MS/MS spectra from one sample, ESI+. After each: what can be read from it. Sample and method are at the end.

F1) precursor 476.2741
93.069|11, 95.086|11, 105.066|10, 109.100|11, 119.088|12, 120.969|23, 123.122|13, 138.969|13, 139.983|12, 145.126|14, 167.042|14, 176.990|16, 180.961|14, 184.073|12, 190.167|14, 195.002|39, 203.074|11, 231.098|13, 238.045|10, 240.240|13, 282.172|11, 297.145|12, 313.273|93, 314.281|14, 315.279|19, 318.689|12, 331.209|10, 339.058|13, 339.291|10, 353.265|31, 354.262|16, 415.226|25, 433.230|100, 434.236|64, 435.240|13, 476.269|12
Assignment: Likely the lipid LPE 16:0 (C21H44NO7P, [M+Na]+). Retention 6.7 min.
Assigned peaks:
m/z 433.230 C19H39NaO7P+ loss of C2H5N
m/z 353.265 C19H38NaO4+
m/z 313.273 C19H37O3+
m/z 297.145 C12H26O6P+
m/z 238.045 C5H14NNaO6P+
m/z 195.002 C3H9NaO6P+
m/z 120.969 C2H2O4P+
m/z 95.086 C7H11+
m/z 93.069 C7H9+

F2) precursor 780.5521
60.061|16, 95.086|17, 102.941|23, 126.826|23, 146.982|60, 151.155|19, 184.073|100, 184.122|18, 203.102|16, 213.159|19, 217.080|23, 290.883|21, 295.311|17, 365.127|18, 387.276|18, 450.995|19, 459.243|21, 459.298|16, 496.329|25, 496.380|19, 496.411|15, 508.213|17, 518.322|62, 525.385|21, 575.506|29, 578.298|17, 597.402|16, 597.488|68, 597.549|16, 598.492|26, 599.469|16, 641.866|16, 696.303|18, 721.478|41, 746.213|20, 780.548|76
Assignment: Best ion formula, uncertain: C42H80NNaO8P+. Class: Glycerophospholipids. Retention 6.7 min.
Assigned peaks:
m/z 780.548 precursor
m/z 721.478 C39H71NaO8P+ loss of C3H9N
m/z 459.298 C26H45NaO3P+
m/z 146.982 C2H5NaO4P+
m/z 95.086 C7H11+

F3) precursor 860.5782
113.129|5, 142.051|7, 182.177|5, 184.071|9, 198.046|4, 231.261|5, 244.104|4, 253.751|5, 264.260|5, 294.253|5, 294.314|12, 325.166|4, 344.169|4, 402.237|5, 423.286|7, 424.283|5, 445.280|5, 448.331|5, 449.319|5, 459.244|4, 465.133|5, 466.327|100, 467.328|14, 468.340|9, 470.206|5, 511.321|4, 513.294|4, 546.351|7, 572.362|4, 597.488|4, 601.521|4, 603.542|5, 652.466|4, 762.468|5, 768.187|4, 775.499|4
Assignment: Best ion formula, uncertain: C47H84NNaO9P+. Another ion of the same compound would help confirm this. Retention 7.6 min.
Assigned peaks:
m/z 762.468 C40H70NNaO9P+ loss of C7H14
m/z 601.521 C39H69O4+
m/z 546.351 C26H54NNaO7P+
m/z 325.166 C17H25O6+
m/z 294.314 C20H40N+
m/z 142.051 C6H8NO3+

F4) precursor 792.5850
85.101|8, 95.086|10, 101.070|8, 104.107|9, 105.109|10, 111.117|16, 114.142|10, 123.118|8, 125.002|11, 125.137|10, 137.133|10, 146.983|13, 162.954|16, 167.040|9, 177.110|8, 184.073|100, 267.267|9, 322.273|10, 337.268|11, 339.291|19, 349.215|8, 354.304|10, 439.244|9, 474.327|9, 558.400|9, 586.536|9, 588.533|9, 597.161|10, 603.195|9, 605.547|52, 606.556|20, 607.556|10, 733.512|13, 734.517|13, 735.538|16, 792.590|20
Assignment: Tentatively the lipid PC O-38:6 (C46H82NO7P, [M+H]+). A better scan would help confirm this. Retention 7.7 min.
Assigned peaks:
m/z 792.590 precursor
m/z 734.517 C42H73NO7P+ loss of C4H10
m/z 733.512 C43H74O7P+ loss of C3H9N
m/z 606.556 C35H77NO4P+
m/z 605.547 C39H73O4+
m/z 588.533 C38H70NO3+
m/z 586.536 C35H73NO3P+
m/z 339.291 C21H39O3+
m/z 322.273 C20H36NO2+
m/z 267.267 C18H35O+
m/z 146.983 C4H4O4P+
m/z 137.133 C10H17+
m/z 111.117 C8H15+
m/z 104.107 C5H14NO+
m/z 95.086 C7H11+
m/z 85.101 C6H13+

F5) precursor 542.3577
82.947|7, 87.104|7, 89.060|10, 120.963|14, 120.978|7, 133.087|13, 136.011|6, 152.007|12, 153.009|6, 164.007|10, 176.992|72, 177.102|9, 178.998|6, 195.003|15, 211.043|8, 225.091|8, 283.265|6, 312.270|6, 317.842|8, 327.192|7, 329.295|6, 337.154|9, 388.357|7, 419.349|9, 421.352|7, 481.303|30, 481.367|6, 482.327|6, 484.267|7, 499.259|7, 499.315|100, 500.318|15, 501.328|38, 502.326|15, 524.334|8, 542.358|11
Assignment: Tentatively the lipid LPE O-22:2 (C27H54NO6P, [M+Na]+). Retention 8.4 min.
Assigned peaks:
m/z 542.358 precursor
m/z 501.328 C25H51NaO6P+ loss of C2H3N
m/z 499.315 C25H49NaO6P+ loss of C2H5N
m/z 481.303 C25H47NaO5P+ loss of C2H7NO
m/z 419.349 C25H48NaO3+
m/z 327.192 C14H32O6P+
m/z 195.003 C3H9NaO6P+
m/z 176.992 C3H7NaO5P+

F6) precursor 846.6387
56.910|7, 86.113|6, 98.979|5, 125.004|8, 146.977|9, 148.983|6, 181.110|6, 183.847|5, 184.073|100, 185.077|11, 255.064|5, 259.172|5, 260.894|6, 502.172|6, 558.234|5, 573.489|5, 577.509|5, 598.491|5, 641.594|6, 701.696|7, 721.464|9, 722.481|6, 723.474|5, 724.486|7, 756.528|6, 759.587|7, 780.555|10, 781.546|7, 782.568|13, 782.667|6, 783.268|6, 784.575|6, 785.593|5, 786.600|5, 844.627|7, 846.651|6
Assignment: C50H89NO7P+; most likely C50H88NO7P as [M+H]+. No structure assigned. Class: Glycerophospholipids. Retention 9.4 min.
Assigned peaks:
m/z 573.489 C37H65O4+

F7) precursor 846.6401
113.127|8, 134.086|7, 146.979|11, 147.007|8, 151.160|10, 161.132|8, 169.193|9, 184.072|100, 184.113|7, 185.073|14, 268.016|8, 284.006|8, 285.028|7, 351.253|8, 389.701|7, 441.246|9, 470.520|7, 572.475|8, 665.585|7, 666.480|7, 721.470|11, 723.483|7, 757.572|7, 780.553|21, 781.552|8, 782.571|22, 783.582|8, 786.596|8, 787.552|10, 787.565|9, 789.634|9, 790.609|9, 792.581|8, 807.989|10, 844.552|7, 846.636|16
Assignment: Best ion formula, uncertain: C50H89NO7P+. A better scan would help confirm this. Retention 9.5 min.
Assigned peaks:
m/z 846.636 precursor
m/z 790.609 C47H85NO6P+ loss of C3H4O
m/z 787.565 C47H80O7P+ loss of C3H9N
m/z 757.572 C50H78O3P+ loss of H11NO4
m/z 351.253 C21H35O4+
m/z 184.113 C13H14N+
m/z 161.132 C12H17+

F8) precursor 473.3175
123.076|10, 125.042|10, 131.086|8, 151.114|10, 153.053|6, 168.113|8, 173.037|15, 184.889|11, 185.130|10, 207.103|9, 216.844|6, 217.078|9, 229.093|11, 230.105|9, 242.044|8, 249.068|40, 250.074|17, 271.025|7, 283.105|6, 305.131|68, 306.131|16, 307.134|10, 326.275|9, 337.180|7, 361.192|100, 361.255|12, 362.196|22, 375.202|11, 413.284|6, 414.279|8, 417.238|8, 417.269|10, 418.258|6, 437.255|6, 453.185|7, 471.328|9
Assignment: C29H46O3P+; most likely C29H45O3P as [M+H]+. No structure assigned. Class: Benzene and substituted derivatives. A better scan would help confirm this. Retention 9.7 min.
Assigned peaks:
m/z 361.192 C21H30O3P+
m/z 305.131 C17H22O3P+
m/z 249.068 C13H14O3P+
m/z 173.037 C7H10O3P+
m/z 131.086 C10H11+
Ranked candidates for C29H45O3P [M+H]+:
CC(C)(C)c1ccc(OP(C)(=O)Oc2ccc(C(C)(C)C)cc2C(C)(C)C)c(C(C)(C)C)c1 (22%)
bis(2,4-ditert-butylphenyl) methyl phosphite, COP(Oc1ccc(C(C)(C)C)cc1C(C)(C)C)Oc1ccc(C(C)(C)C)cc1C(C)(C)C (12%)
Cc1cc(C(C)(C)C)c(OP(O)Oc2ccc(C(C)(C)C)cc2C(C)(C)C)c(C(C)(C)C)c1 (10%)
other (56%)

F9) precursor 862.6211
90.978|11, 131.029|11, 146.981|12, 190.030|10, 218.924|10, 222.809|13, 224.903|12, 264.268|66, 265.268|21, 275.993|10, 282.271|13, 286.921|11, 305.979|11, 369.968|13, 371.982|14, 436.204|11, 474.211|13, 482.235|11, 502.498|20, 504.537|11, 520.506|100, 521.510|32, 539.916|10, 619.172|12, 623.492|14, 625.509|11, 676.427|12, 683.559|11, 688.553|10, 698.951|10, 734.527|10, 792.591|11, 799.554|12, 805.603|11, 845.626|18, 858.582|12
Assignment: Likely the lipid Hex2Cer 34:1;O2 (C46H87NO13, [M+H]+). Retention 10.4 min.
Assigned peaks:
m/z 845.626 C46H87NO12+•
m/z 805.603 C44H85O12+ loss of C2H3NO
m/z 799.554 C44H79O12+ loss of C2H9NO
m/z 683.559 C44H75O5+
m/z 676.427 C34H62NO12+
m/z 623.492 C37H67O7+
m/z 520.506 C34H66NO2+
m/z 502.498 C34H64NO+
m/z 264.268 C18H34N+
m/z 146.981 C3HNO6+•

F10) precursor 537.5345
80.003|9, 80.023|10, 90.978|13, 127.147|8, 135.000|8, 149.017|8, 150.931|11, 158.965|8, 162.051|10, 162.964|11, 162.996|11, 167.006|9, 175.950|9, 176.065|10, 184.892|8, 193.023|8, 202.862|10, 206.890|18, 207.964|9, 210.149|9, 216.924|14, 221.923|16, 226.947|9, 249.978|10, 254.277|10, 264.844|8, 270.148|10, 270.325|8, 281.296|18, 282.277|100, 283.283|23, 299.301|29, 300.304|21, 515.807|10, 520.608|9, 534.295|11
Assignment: Best ion formula, uncertain: C34H69N2O2+. Much of the strong signal is not assigned to this ion. Retention 12.0 min.

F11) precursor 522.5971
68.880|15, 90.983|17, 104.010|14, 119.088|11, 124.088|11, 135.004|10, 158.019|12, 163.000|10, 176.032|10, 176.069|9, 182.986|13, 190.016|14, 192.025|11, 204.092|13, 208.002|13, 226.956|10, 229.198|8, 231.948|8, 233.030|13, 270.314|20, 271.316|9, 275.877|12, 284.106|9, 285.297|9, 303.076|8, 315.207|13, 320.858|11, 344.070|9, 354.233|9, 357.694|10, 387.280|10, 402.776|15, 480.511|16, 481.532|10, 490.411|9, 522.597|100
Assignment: Best ion formula, uncertain: C36H76N+. Much of the strong signal is not assigned to this ion. Retention 12.1 min.

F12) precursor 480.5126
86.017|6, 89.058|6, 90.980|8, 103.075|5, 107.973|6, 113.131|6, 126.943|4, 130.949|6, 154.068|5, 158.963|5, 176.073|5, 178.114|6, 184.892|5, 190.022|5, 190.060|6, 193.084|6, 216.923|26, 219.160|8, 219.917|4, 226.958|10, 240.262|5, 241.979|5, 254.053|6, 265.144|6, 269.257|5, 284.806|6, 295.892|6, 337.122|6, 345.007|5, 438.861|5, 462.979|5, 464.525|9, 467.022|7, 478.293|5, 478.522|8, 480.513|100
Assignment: Best ion formula, uncertain: C32H66NO+. A better scan would help confirm this. Retention 12.3 min.

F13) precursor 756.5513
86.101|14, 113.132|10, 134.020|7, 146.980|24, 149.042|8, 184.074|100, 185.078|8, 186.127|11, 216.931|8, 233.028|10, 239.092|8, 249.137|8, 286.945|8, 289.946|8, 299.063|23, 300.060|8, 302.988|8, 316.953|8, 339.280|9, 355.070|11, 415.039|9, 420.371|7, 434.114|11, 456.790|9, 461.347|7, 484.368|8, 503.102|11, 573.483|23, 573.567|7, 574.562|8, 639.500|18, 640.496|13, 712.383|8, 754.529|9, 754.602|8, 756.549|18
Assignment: C42H79NO8P+; most likely C42H78NO8P as [M+H]+. No structure assigned. Class: Glycerophospholipids. Retention 12.4 min.
Assigned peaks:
m/z 756.549 precursor
m/z 640.496 C40H66NO5+
m/z 420.371 C23H50NO5+
m/z 239.092 C12H15O5+
m/z 186.127 C13H16N+
m/z 113.132 C8H17+

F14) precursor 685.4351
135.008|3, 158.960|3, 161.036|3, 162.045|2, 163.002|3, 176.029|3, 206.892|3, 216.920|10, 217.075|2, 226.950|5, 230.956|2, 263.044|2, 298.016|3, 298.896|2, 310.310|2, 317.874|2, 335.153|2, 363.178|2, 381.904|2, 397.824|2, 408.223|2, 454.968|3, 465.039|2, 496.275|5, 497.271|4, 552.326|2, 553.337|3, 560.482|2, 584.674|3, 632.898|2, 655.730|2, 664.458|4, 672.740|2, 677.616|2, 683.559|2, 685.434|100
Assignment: Ion formula C42H63NaO4P+; adduct and structure open. Another ion of the same compound would help confirm this. Retention 12.6 min.

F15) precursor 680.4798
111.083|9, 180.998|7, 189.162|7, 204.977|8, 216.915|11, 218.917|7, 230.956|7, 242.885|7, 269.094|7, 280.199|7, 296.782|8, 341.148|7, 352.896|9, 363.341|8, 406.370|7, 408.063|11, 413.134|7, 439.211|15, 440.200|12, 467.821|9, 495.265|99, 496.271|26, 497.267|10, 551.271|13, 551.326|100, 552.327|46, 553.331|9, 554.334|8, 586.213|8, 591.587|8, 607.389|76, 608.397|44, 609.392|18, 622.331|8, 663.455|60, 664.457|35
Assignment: Best ion formula, uncertain: C42H67NO4P+. Class: Organic phosphoric acids and derivatives. Retention 12.6 min.
Assigned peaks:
m/z 664.457 C42H65O4P+•
m/z 663.455 C42H64O4P+ loss of NH3
m/z 608.397 C38H57O4P+•
m/z 607.389 C38H56O4P+ loss of C4H11N
m/z 551.326 C34H48O4P+
m/z 496.271 C30H41O4P+•
m/z 495.265 C30H40O4P+
m/z 440.200 C25H31NO4P+
m/z 269.094 C13H18O4P+
m/z 189.162 C14H21+

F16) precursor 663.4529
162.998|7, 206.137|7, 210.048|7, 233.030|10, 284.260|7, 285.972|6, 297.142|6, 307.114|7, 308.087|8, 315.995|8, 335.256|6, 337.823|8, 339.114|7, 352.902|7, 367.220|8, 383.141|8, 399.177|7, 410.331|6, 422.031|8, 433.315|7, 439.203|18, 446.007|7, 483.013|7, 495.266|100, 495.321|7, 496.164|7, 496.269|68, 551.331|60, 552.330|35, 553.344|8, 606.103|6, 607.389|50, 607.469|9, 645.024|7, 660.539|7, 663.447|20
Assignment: [M+H]+ of C42H63O4P; best candidate, uncertain: Tris(2,4-di-tert-butylphenyl)phosphate, CC(C)(C)c1ccc(OP(=O)(Oc2ccc(C(C)(C)C)cc2C(C)(C)C)Oc2ccc(C(C)(C)C)cc2C(C)(C)C)c(C(C)(C)C)c1. Class: Organic phosphoric acids and derivatives. Retention 12.6 min.
Assigned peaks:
m/z 663.447 precursor
m/z 607.389 C38H56O4P+ loss of C4H8
m/z 553.344 C34H50O4P+
m/z 551.331 C34H48O4P+
m/z 495.266 C30H40O4P+
m/z 439.203 C26H32O4P+
m/z 383.141 C22H24O4P+
m/z 339.114 C20H20O3P+
Ranked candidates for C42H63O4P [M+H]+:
Tris(2,4-di-tert-butylphenyl)phosphate, CC(C)(C)c1ccc(OP(=O)(Oc2ccc(C(C)(C)C)cc2C(C)(C)C)Oc2ccc(C(C)(C)C)cc2C(C)(C)C)c(C(C)(C)C)c1 (54%)
tris(2,3-ditert-butylphenyl) phosphate, CC(C)(C)c1cccc(OP(=O)(Oc2cccc(C(C)(C)C)c2C(C)(C)C)Oc2cccc(C(C)(C)C)c2C(C)(C)C)c1C(C)(C)C (5%)
tris(2,6-ditert-butylphenyl) phosphate, CC(C)(C)c1cccc(C(C)(C)C)c1OP(=O)(Oc1c(C(C)(C)C)cccc1C(C)(C)C)Oc1c(C(C)(C)C)cccc1C(C)(C)C (4%)
tris(2,5-ditert-butylphenyl) phosphate, CC(C)(C)c1ccc(C(C)(C)C)c(OP(=O)(Oc2cc(C(C)(C)C)ccc2C(C)(C)C)Oc2cc(C(C)(C)C)ccc2C(C)(C)C)c1 (4%)
other (33%)

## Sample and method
Organism: Homo sapiens
Acquired on: maXis
Preparation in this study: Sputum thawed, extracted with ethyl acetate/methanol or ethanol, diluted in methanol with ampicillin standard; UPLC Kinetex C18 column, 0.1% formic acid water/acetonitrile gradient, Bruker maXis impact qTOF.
This injection: method: C18 reversed-phase, positive ESI, maXis qTOF; material: sputum
Title: Cross Sectional CF Sputum Samples
